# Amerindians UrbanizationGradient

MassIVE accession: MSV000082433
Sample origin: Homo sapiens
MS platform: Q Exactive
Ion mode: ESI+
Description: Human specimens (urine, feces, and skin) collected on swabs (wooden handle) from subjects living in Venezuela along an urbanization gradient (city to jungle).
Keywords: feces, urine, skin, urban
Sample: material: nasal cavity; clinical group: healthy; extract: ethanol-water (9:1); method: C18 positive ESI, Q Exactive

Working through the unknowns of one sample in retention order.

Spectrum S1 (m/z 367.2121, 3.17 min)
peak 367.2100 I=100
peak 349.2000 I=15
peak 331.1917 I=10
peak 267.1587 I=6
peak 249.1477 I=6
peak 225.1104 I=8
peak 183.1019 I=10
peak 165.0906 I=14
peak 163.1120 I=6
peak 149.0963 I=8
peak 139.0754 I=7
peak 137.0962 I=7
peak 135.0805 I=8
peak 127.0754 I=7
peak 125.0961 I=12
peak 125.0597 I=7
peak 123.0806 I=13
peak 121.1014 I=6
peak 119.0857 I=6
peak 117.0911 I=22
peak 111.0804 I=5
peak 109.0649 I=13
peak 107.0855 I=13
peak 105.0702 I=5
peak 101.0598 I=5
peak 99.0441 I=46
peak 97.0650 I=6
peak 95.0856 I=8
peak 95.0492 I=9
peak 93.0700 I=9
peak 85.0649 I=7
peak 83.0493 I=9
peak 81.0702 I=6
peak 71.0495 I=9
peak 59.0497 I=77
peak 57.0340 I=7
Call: C20H31O6+; most likely C20H30O6 as [M+H]+. No structure assigned. A better scan would help confirm this. Estimated probability 0.76.

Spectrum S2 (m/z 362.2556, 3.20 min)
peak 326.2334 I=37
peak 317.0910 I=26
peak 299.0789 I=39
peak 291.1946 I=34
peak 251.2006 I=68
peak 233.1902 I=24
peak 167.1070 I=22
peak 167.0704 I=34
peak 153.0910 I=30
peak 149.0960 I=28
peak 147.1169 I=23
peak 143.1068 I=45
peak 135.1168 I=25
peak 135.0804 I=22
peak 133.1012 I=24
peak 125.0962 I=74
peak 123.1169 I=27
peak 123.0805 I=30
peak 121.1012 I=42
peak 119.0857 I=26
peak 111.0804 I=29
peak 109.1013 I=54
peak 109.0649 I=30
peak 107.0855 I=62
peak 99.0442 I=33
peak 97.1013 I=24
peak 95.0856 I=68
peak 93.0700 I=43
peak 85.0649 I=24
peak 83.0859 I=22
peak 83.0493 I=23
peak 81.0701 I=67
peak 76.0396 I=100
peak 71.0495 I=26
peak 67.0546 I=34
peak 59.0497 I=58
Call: Composition C18H36NO6+; not identified further. A better scan would help confirm this. Estimated probability 0.90.

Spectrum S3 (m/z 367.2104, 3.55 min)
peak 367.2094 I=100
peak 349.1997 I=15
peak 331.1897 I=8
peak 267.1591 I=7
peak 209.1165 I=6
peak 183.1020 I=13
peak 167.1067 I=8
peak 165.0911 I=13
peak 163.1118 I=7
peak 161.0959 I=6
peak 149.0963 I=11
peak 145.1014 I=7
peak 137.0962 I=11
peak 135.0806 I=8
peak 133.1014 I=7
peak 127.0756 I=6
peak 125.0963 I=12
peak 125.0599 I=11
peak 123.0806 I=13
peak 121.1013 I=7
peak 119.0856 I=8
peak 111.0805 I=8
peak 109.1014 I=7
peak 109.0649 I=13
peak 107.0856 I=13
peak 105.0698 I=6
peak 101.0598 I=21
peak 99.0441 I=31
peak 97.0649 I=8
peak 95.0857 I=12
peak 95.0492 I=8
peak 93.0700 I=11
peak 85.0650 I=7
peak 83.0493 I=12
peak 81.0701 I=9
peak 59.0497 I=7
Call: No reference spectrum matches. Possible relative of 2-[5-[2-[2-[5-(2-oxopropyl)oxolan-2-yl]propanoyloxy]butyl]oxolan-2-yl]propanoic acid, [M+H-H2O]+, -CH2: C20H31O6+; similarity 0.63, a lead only. Formula candidates: C20H31O6+ 0.90. Precursor loses H2O to 349.1997, 2 H2O to 331.1897. Small ions: 149.0963 C10H13O+, 125.0599 C7H9O2+, 107.0856 C8H11+, 101.0598 C5H9O2+, 95.0857 C7H11+, 93.0700 C7H9+, 83.0493 C5H7O+, 81.0701 C6H9+.
